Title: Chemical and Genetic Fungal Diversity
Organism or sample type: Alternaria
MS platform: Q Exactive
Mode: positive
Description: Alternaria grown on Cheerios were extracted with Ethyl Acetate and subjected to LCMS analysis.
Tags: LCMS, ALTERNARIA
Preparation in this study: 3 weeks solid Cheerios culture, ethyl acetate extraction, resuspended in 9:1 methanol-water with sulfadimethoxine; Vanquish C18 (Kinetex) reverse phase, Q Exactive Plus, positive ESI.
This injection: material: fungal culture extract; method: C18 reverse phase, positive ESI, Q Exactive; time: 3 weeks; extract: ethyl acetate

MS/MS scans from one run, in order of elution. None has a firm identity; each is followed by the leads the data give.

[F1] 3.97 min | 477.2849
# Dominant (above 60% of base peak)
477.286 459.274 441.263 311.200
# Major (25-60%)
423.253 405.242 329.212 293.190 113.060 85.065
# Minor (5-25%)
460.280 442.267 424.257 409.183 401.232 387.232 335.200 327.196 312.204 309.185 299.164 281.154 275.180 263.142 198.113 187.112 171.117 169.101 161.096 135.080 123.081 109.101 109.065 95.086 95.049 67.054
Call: C27H41O7+; most likely C27H40O7 as [M+H]+. No structure assigned. Confidence 0.79.
Assigned peaks: 477.286 = C27H41O7+ precursor; 459.274 = C27H39O6+ (loss of H2O); 441.263 = C27H37O5+ (loss of 2 H2O); 423.253 = C27H35O4+ (loss of 3 H2O); 405.242 = C27H33O3+ (loss of H8O4); 401.232 = C24H33O5+ (loss of C3H8O2); 387.232 = C27H31O2+ (loss of H10O5); 329.212 = C21H29O3+; 327.196 = C21H27O3+; 311.200 = C21H27O2+; 299.164 = C19H23O3+; 187.112 = C13H15O+; 171.117 = C13H15+; 169.101 = C13H13+; 161.096 = C11H13O+; 135.080 = C9H11O+; 123.081 = C8H11O+; 113.060 = C6H9O2+; 109.101 = C8H13+; 109.065 = C7H9O+; 95.086 = C7H11+; 95.049 = C6H7O+; 85.065 = C5H9O+; 67.054 = C5H7+

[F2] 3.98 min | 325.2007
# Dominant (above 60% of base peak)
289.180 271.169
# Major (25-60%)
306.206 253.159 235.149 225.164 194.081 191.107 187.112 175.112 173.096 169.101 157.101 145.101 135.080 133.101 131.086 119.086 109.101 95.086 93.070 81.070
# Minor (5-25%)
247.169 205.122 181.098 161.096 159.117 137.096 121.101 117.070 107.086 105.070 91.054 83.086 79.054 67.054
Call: C18H29O5+; most likely C18H28O5 as [M+H]+. No structure assigned. Confidence 0.79.
Assigned peaks: 289.180 = C18H25O3+ (loss of 2 H2O); 271.169 = C18H23O2+ (loss of 3 H2O); 253.159 = C18H21O+ (loss of H8O4); 247.169 = C16H23O2+ (loss of C2H6O3); 235.149 = C18H19+ (loss of H10O5); 225.164 = C17H21+; 205.122 = C13H17O2+; 191.107 = C12H15O2+; 175.112 = C12H15O+; 173.096 = C12H13O+; 169.101 = C13H13+; 161.096 = C11H13O+; 159.117 = C12H15+; 157.101 = C12H13+; 145.101 = C11H13+; 137.096 = C9H13O+; 135.080 = C9H11O+; 131.086 = C10H11+; 119.086 = C9H11+; 117.070 = C9H9+; 109.101 = C8H13+; 107.086 = C8H11+; 105.070 = C8H9+; 95.086 = C7H11+; 93.070 = C7H9+; 91.054 = C7H7+; 83.086 = C6H11+; 81.070 = C6H9+; 79.054 = C6H7+; 67.054 = C5H7+

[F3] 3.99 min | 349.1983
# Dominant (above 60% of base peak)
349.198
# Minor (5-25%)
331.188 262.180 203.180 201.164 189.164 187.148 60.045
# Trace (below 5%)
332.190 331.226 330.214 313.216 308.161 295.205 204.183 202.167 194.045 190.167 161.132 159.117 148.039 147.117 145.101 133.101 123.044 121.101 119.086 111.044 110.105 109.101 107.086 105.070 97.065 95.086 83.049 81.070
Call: C18H30NaO5+; most likely C18H30O5 as [M+Na]+. No structure assigned. A better scan would help confirm this. Confidence 0.92.
Assigned peaks: 349.198 = C18H30NaO5+ precursor; 331.188 = C18H28NaO4+ (loss of H2O); 203.180 = C15H23+; 201.164 = C15H21+; 189.164 = C14H21+; 187.148 = C14H19+; 161.132 = C12H17+; 159.117 = C12H15+; 145.101 = C11H13+; 123.044 = C7H7O2+; 119.086 = C9H11+; 111.044 = C6H7O2+; 109.101 = C8H13+; 107.086 = C8H11+; 105.070 = C8H9+; 97.065 = C6H9O+; 95.086 = C7H11+; 83.049 = C5H7O+; 81.070 = C6H9+
Structure candidates for C18H30O5 [M+Na]+, most likely first: 2,3-Dinor-PGE1, CCCCCC(O)C=CC1C(O)CC(=O)C1CCCCC(=O)O 0.06; 16-D1c-PhytoP, CCC(O)C=CC1C(=O)CC(O)C1CCCCCCCC(=O)O 0.06; other 0.88

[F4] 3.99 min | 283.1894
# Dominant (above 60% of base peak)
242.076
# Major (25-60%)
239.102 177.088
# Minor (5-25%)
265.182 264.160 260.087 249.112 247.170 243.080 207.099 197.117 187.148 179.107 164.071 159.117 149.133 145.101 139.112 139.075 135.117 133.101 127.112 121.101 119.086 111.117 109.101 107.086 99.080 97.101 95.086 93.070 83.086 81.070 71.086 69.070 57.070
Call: Tentative composition C16H27O4+. A better scan would help confirm this.

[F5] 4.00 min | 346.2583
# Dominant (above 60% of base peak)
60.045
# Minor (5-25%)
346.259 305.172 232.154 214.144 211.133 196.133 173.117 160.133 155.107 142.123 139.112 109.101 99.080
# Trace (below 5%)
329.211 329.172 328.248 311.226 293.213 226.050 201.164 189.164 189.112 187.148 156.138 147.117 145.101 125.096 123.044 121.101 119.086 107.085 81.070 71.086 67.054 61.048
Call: C18H36NO5+; most likely C18H35NO5 as [M+H]+. No structure assigned. A better scan would help confirm this. Confidence 0.72.
Assigned peaks: 346.259 = C18H36NO5+ precursor; 232.154 = C11H22NO4+; 214.144 = C11H20NO3+; 173.117 = C9H17O3+; 160.133 = C8H18NO2+; 155.107 = C9H15O2+; 142.123 = C8H16NO+; 139.112 = C9H15O+; 109.101 = C8H13+; 99.080 = C6H11O+; 60.045 = C2H6NO+
Structure candidates for C18H35NO5 [M+H]+, most likely first: Curvularide A, CCC(O)CC(C)C(O)C(C)(O)C=CC(=O)NC(CO)C(C)CC 0.15; other 0.85

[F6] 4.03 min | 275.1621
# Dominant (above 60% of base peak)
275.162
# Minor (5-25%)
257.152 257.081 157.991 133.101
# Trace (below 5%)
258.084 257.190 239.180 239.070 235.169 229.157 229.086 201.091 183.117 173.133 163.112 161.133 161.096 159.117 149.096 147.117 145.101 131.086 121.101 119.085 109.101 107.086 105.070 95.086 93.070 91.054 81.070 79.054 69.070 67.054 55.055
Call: C15H24NaO3+; most likely C15H24O3 as [M+Na]+. No structure assigned. This ion alone may not settle the call. Confidence 0.89.
Assigned peaks: 275.162 = C15H24NaO3+ precursor; 257.152 = C15H22NaO2+ (loss of H2O); 235.169 = C15H23O2+ (loss of HNaO); 183.117 = C14H15+ (loss of CH9NaO3); 173.133 = C13H17+; 163.112 = C11H15O+; 161.133 = C12H17+; 161.096 = C11H13O+; 159.117 = C12H15+; 149.096 = C10H13O+; 145.101 = C11H13+; 131.086 = C10H11+; 119.085 = C9H11+; 109.101 = C8H13+; 107.086 = C8H11+; 105.070 = C8H9+; 95.086 = C7H11+; 93.070 = C7H9+; 91.054 = C7H7+; 81.070 = C6H9+; 79.054 = C6H7+; 69.070 = C5H9+; 67.054 = C5H7+; 55.055 = C4H7+

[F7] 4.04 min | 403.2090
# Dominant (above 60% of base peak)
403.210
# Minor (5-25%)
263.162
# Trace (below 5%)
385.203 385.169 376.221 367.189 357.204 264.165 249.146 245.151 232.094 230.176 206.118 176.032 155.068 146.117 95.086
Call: C21H32NaO6+; most likely C21H32O6 as [M+Na]+. No structure assigned. Confidence 0.84.
Assigned peaks: 403.210 = C21H32NaO6+ precursor; 263.162 = C14H24NaO3+; 155.068 = C6H12NaO3+

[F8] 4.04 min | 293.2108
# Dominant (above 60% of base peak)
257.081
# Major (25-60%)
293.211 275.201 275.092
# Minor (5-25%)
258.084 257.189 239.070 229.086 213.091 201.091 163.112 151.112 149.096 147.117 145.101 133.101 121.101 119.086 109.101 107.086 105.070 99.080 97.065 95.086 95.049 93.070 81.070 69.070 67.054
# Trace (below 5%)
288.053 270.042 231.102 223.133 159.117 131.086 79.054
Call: Ion formula C18H29O3+; adduct and structure open. Much of the strong signal is not assigned to this ion.

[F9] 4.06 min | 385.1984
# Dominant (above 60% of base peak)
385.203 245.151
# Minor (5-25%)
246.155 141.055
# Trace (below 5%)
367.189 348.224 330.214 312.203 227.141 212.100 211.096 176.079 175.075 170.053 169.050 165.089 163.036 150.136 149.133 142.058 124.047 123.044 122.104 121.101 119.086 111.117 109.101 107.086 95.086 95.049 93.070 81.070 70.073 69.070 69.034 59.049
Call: By mass alone: 169.050 C8H9O4+, 141.055 C7H9O3+, 69.070 C5H9+. Candidate ion formulas, none certain: C21H30NaO5+ 0.09.

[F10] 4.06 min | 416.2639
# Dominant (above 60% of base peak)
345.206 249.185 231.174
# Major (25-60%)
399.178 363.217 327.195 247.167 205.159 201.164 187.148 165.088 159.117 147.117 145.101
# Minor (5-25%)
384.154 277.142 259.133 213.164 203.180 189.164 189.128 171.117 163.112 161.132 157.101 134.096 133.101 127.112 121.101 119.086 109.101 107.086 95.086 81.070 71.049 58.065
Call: Ion formula C21H38NO7+; adduct and structure open. Confidence 0.93.
Assigned peaks: 363.217 = C21H31O5+ (loss of 2 H2O + NH3); 345.206 = C21H29O4+ (loss of H9NO3); 327.195 = C21H27O3+ (loss of H11NO4); 249.185 = C16H25O2+; 213.164 = C16H21+; 205.159 = C14H21O+; 203.180 = C15H23+; 201.164 = C15H21+; 189.164 = C14H21+; 189.128 = C13H17O+; 187.148 = C14H19+; 171.117 = C13H15+; 163.112 = C11H15O+; 161.132 = C12H17+; 159.117 = C12H15+; 157.101 = C12H13+; 145.101 = C11H13+; 127.112 = C8H15O+; 119.086 = C9H11+; 109.101 = C8H13+; 107.086 = C8H11+; 95.086 = C7H11+; 81.070 = C6H9+; 71.049 = C4H7O+

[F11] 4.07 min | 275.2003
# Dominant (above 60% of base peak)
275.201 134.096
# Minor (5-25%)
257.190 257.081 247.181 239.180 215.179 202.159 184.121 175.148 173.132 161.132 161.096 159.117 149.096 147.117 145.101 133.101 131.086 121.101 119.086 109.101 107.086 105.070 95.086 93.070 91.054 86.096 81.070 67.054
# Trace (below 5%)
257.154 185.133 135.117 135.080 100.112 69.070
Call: Neutral losses: H2O to 257.190, 2 H2O to 239.180. By mass alone: 173.132 C13H17+, 161.132 C12H17+, 159.117 C12H15+, 149.096 C10H13O+, 145.101 C11H13+, 135.080 C9H11O+, 131.086 C10H11+, 119.086 C9H11+, 109.101 C8H13+, 107.086 C8H11+, 105.070 C8H9+, 100.112 C6H14N+, 95.086 C7H11+, 93.070 C7H9+, 91.054 C7H7+, 86.096 C5H12N+, 81.070 C6H9+, 69.070 C5H9+, 67.054 C5H7+.

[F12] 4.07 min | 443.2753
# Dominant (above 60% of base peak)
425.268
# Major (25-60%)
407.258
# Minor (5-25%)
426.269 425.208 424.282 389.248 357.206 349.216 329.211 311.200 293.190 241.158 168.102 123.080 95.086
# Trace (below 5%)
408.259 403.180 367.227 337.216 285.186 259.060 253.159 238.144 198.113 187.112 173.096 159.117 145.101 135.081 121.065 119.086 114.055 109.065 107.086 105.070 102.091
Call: By mass alone: 123.080 C8H11O+, 95.086 C7H11+.

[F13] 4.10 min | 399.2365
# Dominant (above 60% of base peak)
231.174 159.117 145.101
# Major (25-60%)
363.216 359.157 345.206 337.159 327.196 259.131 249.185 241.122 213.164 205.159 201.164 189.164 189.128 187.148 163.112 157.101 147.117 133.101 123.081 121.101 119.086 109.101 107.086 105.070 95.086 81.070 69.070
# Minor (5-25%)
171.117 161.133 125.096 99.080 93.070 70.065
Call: Neutral losses: 2 H2O to 363.216, 3 H2O to 345.206. By mass alone: 171.117 C13H15+, 163.112 C11H15O+, 161.133 C12H17+, 159.117 C12H15+, 157.101 C12H13+, 145.101 C11H13+, 125.096 C8H13O+, 123.081 C8H11O+, 119.086 C9H11+, 109.101 C8H13+, 107.086 C8H11+, 105.070 C8H9+, 99.080 C6H11O+, 95.086 C7H11+, 93.070 C7H9+, 81.070 C6H9+, 70.065 C4H8N+, 69.070 C5H9+.

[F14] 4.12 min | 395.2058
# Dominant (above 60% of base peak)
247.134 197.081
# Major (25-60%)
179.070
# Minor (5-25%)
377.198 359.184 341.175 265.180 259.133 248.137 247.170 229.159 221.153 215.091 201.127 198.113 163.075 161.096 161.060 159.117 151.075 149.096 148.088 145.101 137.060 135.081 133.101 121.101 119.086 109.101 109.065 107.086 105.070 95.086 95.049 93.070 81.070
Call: C21H31O7+; most likely C21H30O7 as [M+H]+. No structure assigned. A better scan would help confirm this. Confidence 0.82.
Assigned peaks: 359.184 = C21H27O5+ (loss of 2 H2O); 341.175 = C21H25O4+ (loss of 3 H2O); 265.180 = C16H25O3+; 259.133 = C16H19O3+; 247.170 = C16H23O2+; 247.134 = C15H19O3+; 229.159 = C16H21O+; 221.153 = C14H21O2+; 215.091 = C10H15O5+; 201.127 = C14H17O+; 197.081 = C10H13O4+; 179.070 = C10H11O3+; 163.075 = C10H11O2+; 161.096 = C11H13O+; 161.060 = C10H9O2+; 159.117 = C12H15+; 151.075 = C9H11O2+; 149.096 = C10H13O+; 148.088 = C10H12O+•; 145.101 = C11H13+; 137.060 = C8H9O2+; 135.081 = C9H11O+; 119.086 = C9H11+; 109.101 = C8H13+; 109.065 = C7H9O+; 107.086 = C8H11+; 105.070 = C8H9+; 95.086 = C7H11+; 95.049 = C6H7O+; 93.070 = C7H9+; 81.070 = C6H9+
Structure candidates for C21H30O7 [M+H]+, most likely first: Emerone C, Cc1oc(=O)c2c(c1C)OC1(C)C(C2)C(C)C(C)(O)OC1C(O)C(=O)C(C)C 0.31; other 0.69

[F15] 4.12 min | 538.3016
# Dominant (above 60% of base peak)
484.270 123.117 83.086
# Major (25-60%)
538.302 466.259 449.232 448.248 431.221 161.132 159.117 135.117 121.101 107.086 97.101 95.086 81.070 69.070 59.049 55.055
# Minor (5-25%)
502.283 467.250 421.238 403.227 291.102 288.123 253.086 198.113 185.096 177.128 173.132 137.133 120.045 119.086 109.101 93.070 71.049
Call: Tentative composition C28H44NO9+. Confidence 0.82.
Assigned peaks: 538.302 = C28H44NO9+ precursor; 484.270 = C28H38NO6+ (loss of 3 H2O); 466.259 = C28H36NO5+ (loss of H8O4); 449.232 = C28H33O5+ (loss of H11NO4); 448.248 = C28H34NO4+ (loss of H10O5); 421.238 = C27H33O4+; 403.227 = C27H31O3+; 291.102 = C19H15O3+; 288.123 = C16H18NO4+; 253.086 = C16H13O3+; 198.113 = C10H16NO3+; 185.096 = C13H13O+; 177.128 = C12H17O+; 173.132 = C13H17+; 161.132 = C12H17+; 159.117 = C12H15+; 137.133 = C10H17+; 123.117 = C9H15+; 119.086 = C9H11+; 109.101 = C8H13+; 107.086 = C8H11+; 97.101 = C7H13+; 95.086 = C7H11+; 93.070 = C7H9+; 83.086 = C6H11+; 81.070 = C6H9+; 71.049 = C4H7O+; 69.070 = C5H9+; 59.049 = C3H7O+; 55.055 = C4H7+

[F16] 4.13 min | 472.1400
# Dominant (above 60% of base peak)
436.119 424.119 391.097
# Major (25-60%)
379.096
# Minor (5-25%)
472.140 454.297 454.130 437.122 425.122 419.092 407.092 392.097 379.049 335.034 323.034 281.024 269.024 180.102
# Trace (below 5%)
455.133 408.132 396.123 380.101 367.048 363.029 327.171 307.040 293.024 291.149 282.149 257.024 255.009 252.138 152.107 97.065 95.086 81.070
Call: Neutral losses: H2O to 454.130, 2 H2O to 436.119.
